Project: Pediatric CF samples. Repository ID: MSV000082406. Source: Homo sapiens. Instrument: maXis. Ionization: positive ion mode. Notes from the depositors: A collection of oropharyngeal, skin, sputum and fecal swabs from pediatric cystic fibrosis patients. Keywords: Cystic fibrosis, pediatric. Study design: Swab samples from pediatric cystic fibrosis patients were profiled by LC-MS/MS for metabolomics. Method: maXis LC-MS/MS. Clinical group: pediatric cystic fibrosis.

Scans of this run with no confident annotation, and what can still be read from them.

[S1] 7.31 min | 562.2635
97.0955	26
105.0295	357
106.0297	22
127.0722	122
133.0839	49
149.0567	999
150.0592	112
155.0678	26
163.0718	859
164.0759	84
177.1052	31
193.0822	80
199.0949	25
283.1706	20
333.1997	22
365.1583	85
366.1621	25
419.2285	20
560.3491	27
Best ion formula, uncertain: C29H40NO10+. Another ion of the same compound would help confirm this. Some main peaks are unassigned, so the spectrum may be mixed.

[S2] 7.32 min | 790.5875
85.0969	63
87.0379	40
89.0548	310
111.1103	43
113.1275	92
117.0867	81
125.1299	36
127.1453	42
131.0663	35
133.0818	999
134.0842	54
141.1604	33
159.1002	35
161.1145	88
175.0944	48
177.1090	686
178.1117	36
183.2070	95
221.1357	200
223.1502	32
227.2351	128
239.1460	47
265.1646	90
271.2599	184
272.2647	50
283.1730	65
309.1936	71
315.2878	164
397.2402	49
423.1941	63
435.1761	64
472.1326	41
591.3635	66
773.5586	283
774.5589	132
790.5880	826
Ion formula C39H84NO14+; adduct and structure open. A better scan would help confirm this. Some main peaks are unassigned, so the spectrum may be mixed.

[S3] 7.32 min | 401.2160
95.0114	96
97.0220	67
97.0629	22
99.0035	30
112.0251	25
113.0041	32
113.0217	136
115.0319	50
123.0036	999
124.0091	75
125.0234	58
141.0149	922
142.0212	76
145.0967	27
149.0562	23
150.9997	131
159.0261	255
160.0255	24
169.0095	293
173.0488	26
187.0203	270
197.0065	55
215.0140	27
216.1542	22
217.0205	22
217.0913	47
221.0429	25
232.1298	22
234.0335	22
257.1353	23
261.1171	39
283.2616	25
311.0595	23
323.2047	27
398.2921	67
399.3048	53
Ion C20H33O8+, likely [M+H]+ of C20H32O8; structure open. Some main peaks are unassigned, so the spectrum may be mixed.

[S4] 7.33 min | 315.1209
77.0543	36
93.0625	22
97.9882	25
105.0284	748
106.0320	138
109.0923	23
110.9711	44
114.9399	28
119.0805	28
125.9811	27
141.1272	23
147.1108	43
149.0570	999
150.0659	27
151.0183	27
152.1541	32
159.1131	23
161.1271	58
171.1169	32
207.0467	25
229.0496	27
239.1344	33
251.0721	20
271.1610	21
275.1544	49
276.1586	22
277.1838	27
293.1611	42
Ion formula C18H19O5+; adduct and structure open. Some main peaks are unassigned, so the spectrum may be mixed.

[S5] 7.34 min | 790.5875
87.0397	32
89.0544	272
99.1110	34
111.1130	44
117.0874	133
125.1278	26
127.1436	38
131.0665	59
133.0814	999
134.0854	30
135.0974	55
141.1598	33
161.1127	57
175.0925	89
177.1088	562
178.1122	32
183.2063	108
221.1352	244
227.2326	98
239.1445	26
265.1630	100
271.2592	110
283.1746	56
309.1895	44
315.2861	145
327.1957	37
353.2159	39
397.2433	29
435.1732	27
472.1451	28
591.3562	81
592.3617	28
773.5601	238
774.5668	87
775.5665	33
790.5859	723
Best ion formula, uncertain: C39H84NO14+. A better scan would help confirm this. Some main peaks are unassigned, so the spectrum may be mixed.

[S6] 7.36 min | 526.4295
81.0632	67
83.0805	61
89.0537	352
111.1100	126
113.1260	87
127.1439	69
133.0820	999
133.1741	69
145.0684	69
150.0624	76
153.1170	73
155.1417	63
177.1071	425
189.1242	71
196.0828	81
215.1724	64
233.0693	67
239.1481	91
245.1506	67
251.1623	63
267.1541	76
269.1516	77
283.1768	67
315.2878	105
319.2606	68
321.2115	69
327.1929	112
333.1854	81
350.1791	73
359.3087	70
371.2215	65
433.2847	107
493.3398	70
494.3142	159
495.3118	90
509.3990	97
Best ion formula, uncertain: C27H60NO8+. Some main peaks are unassigned, so the spectrum may be mixed.

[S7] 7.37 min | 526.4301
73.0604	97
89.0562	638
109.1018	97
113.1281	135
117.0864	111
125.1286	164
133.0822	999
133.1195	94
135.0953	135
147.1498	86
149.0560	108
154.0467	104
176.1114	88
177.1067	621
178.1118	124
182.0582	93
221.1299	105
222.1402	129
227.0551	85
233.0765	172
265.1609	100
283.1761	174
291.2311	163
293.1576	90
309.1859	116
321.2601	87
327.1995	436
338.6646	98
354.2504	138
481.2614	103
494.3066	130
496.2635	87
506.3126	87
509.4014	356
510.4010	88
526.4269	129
Best ion formula, uncertain: C27H60NO8+. Some main peaks are unassigned, so the spectrum may be mixed.

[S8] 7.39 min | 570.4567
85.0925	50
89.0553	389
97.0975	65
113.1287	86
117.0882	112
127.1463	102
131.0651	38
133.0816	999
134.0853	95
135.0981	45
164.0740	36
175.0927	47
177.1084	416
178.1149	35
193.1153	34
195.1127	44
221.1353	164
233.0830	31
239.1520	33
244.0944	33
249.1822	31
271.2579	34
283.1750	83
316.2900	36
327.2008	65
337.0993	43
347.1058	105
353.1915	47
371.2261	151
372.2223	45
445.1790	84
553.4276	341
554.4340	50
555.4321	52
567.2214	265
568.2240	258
Ion C29H64NO9+, likely [M+NH4]+ of C29H60O9; structure open. Some main peaks are unassigned, so the spectrum may be mixed.

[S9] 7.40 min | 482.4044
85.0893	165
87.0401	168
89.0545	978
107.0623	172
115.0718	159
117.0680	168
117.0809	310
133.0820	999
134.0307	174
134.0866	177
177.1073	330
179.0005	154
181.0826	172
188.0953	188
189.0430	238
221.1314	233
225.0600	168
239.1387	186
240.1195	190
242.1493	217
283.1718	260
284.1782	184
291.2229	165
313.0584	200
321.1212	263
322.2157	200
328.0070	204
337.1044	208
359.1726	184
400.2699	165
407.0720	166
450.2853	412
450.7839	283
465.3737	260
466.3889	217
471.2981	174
Best ion formula, uncertain: C25H56NO7+. A better scan would help confirm this. Some main peaks are unassigned, so the spectrum may be mixed.

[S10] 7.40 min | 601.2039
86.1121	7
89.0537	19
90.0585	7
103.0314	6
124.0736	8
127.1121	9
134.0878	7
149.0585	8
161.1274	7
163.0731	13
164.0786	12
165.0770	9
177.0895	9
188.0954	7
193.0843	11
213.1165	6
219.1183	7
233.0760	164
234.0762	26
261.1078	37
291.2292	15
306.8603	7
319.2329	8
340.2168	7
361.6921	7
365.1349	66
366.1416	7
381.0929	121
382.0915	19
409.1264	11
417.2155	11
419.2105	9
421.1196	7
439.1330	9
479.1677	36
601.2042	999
Best ion formula, uncertain: C32H34NaO10+. A better scan would help confirm this. Confidence 0.81.
Peak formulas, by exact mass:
  127.1121 C8H15O+
  149.0585 C9H9O2+
  163.0731 C8H12NaO2+
  261.1078 C13H18NaO4+
  365.1349 C20H22NaO5+
  381.0929 C19H18NaO7+
  417.2155 C29H30NaO+
  439.1330 C22H24NaO8+
  601.2042 C32H34NaO10+ precursor

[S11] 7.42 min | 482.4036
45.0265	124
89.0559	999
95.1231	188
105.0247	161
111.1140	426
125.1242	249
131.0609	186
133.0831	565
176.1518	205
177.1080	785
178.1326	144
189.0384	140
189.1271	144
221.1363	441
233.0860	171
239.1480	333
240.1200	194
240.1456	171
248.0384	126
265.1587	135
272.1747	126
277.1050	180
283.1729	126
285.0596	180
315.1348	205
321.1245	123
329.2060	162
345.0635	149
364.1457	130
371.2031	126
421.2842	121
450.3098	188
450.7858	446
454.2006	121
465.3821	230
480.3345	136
Ion formula C25H56NO7+; adduct and structure open. A better scan would help confirm this. Some main peaks are unassigned, so the spectrum may be mixed.

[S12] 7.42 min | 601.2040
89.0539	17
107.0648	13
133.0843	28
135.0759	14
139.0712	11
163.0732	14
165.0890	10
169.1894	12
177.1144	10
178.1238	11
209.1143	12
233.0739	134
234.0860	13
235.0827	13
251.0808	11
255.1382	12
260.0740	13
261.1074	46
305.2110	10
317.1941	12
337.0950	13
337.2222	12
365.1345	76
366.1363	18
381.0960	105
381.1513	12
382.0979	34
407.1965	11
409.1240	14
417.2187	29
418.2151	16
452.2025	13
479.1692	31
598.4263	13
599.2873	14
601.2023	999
Best ion formula, uncertain: C32H34NaO10+. A better scan would help confirm this.

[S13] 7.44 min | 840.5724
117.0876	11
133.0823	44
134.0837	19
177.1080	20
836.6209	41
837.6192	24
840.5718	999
Best ion formula, uncertain: C46H83NO10P+. A better scan would help confirm this.

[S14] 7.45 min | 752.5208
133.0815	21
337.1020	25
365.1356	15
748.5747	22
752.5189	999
Best ion formula, uncertain: C42H75NO8P+. A better scan would help confirm this.

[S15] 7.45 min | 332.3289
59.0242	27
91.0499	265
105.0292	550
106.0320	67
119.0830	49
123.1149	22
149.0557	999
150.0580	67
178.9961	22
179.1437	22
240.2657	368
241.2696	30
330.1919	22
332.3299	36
Best ion formula, uncertain: C23H42N+. A better scan would help confirm this. Some main peaks are unassigned, so the spectrum may be mixed.

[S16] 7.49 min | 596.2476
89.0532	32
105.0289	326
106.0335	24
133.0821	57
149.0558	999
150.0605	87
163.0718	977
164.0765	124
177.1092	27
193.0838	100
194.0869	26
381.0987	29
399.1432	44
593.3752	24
Best ion formula, uncertain: C32H38NO10+. Another ion of the same compound would help confirm this. Some main peaks are unassigned, so the spectrum may be mixed.
